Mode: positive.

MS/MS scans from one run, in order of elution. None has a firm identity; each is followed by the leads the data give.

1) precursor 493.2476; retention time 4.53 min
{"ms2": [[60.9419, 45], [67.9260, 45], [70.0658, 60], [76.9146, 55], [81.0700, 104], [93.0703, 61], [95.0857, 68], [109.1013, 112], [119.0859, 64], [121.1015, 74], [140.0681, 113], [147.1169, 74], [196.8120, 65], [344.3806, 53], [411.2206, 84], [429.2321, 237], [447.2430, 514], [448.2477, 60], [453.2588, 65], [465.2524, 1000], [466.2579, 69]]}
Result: Ranked ion formulas (unconfirmed): C32H33N2O3+ (score 0.73, explains 70%). If right, neutral C32H32N2O3, [M+H]+. If C32H33N2O3+: fragments: 465.2524 C31H33N2O2+, 447.2430 C31H31N2O+, 429.2321 C31H29N2+, 147.1169 C11H15+, 121.1015 C9H13+, 119.0859 C9H11+, 109.1013 C8H13+, 95.0857 C7H11+, 93.0703 C7H9+, 81.0700 C6H9+, 70.0658 C4H8N+. Precursor loses CO to 465.2524, CH2O2 to 447.2430, CH2O2 + H2O to 429.2321.

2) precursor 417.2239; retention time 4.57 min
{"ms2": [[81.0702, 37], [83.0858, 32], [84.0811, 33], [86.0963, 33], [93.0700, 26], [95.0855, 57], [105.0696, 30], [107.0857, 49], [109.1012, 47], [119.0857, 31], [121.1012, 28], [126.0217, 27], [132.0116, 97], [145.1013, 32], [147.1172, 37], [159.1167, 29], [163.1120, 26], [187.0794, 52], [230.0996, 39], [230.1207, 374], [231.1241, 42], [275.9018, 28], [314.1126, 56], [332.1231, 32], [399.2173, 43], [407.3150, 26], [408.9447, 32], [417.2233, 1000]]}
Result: Composition C22H34NaO6+; not identified further. A better scan would help confirm this.

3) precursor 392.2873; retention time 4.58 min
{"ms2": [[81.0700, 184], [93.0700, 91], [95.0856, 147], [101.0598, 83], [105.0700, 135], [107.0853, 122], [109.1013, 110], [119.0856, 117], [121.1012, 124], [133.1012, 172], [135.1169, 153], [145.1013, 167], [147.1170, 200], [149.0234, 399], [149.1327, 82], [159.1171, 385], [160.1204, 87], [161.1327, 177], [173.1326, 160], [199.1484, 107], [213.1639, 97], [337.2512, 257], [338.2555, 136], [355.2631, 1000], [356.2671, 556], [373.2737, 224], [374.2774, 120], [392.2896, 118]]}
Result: [M+H-H2O]+ of C24H40O5; probably cholic acid, CC(CCC(=O)O)C1CCC2C3C(O)CC4CC(O)CCC4(C)C3CC(O)C12C or a near isomer. Class: Steroids and steroid derivatives. The selected precursor is its M+1 isotope peak.

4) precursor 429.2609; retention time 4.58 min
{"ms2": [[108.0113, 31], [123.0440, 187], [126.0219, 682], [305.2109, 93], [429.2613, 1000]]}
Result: Ion formula probably C24H38NaO5+.

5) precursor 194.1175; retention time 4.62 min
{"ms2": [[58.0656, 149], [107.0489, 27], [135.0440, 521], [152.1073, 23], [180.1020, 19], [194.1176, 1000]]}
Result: Tentatively (4-carboxyphenyl)methyl-trimethylazanium, C[N+](C)(C)Cc1ccc(C(=O)O)cc1 (C11H16NO2, [M]+).
Candidates for C11H16NO2 [M]+, with the chance of each: (4-carboxyphenyl)methyl-trimethylazanium, C[N+](C)(C)Cc1ccc(C(=O)O)cc1, p=0.58 | (3-carboxyphenyl)methyl-trimethylazanium, C[N+](C)(C)Cc1cccc(C(=O)O)c1, p=0.06 | other, p=0.36
Assigned peaks: 194.1176: C11H16NO2+ (precursor) | 152.1073: C9H14NO+ | 135.0440: C8H7O2+ | 107.0489: C7H7O+ | 58.0656: C3H8N+

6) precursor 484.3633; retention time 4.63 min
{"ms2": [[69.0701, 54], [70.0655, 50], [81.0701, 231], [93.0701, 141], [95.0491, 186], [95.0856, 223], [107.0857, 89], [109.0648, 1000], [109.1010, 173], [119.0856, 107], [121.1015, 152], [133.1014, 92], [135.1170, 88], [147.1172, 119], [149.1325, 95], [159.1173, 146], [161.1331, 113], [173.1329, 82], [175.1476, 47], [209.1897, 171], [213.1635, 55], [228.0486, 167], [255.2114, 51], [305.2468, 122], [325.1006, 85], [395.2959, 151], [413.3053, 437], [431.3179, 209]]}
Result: [M+NH4]+ of C27H46O6; a weak lead is CCC1C(O)C2C(CC(O)C3(C)C(C(C)CC(CO)C(=O)O)CCC23)C2(C)CCC(O)CC12 or something close to it. Class: Steroids and steroid derivatives.
Candidates for C27H46O6 [M+NH4]+, with the chance of each: CCC1C(O)C2C(CC(O)C3(C)C(C(C)CC(CO)C(=O)O)CCC23)C2(C)CCC(O)CC12, p=0.33 | other, p=0.67
Assigned peaks: 431.3179: C27H43O4+ | 413.3053: C27H41O3+ | 395.2959: C27H39O2+ | 305.2468: C20H33O2+ | 255.2114: C19H27+ | 213.1635: C16H21+ | 209.1897: C14H25O+ | 175.1476: C13H19+ | 173.1329: C13H17+ | 161.1331: C12H17+ | 159.1173: C12H15+ | 149.1325: C11H17+ | 147.1172: C11H15+ | 135.1170: C10H15+ | 133.1014: C10H13+ | 121.1015: C9H13+ | 119.0856: C9H11+ | 109.1010: C8H13+ | 109.0648: C7H9O+ | 107.0857: C8H11+ | 95.0856: C7H11+ | 95.0491: C6H7O+ | 93.0701: C7H9+ | 81.0701: C6H9+ | 69.0701: C5H9+

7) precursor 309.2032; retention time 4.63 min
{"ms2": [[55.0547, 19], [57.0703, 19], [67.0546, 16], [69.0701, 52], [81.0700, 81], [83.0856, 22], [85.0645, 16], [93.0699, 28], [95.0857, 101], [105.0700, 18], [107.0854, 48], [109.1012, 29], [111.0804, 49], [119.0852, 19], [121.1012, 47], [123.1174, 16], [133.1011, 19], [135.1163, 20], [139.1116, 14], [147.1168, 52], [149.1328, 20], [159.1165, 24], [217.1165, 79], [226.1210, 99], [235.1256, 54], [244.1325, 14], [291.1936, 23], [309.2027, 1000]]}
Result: Ion formula probably C16H30NaO4+. A better scan would help confirm this.
Assigned peaks: 309.2027: C16H30NaO4+ (precursor) | 291.1936: C16H28NaO3+ | 159.1165: C12H15+ | 149.1328: C11H17+ | 147.1168: C11H15+ | 139.1116: C9H15O+ | 135.1163: C10H15+ | 133.1011: C10H13+ | 123.1174: C9H15+ | 121.1012: C9H13+ | 119.0852: C9H11+ | 111.0804: C7H11O+ | 109.1012: C8H13+ | 107.0854: C8H11+ | 105.0700: C8H9+ | 95.0857: C7H11+ | 93.0699: C7H9+ | 85.0645: C5H9O+ | 83.0856: C6H11+ | 81.0700: C6H9+ | 69.0701: C5H9+ | 67.0546: C5H7+ | 57.0703: C4H9+ | 55.0547: C4H7+

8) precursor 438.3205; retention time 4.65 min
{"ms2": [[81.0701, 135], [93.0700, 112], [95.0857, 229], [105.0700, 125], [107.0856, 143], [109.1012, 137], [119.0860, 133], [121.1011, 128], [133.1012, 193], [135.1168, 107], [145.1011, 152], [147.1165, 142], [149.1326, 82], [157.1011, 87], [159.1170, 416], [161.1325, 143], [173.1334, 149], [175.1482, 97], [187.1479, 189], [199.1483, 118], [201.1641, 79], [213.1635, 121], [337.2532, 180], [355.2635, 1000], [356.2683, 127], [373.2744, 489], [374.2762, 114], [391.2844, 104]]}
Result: Ion formula probably C25H44NO5+.
Assigned peaks: 391.2844: C24H39O4+ | 373.2744: C24H37O3+ | 355.2635: C24H35O2+ | 337.2532: C24H33O+ | 213.1635: C16H21+ | 201.1641: C15H21+ | 199.1483: C15H19+ | 187.1479: C14H19+ | 175.1482: C13H19+ | 173.1334: C13H17+ | 161.1325: C12H17+ | 159.1170: C12H15+ | 157.1011: C12H13+ | 149.1326: C11H17+ | 147.1165: C11H15+ | 145.1011: C11H13+ | 135.1168: C10H15+ | 133.1012: C10H13+ | 121.1011: C9H13+ | 119.0860: C9H11+ | 109.1012: C8H13+ | 107.0856: C8H11+ | 105.0700: C8H9+ | 95.0857: C7H11+ | 93.0700: C7H9+ | 81.0701: C6H9+
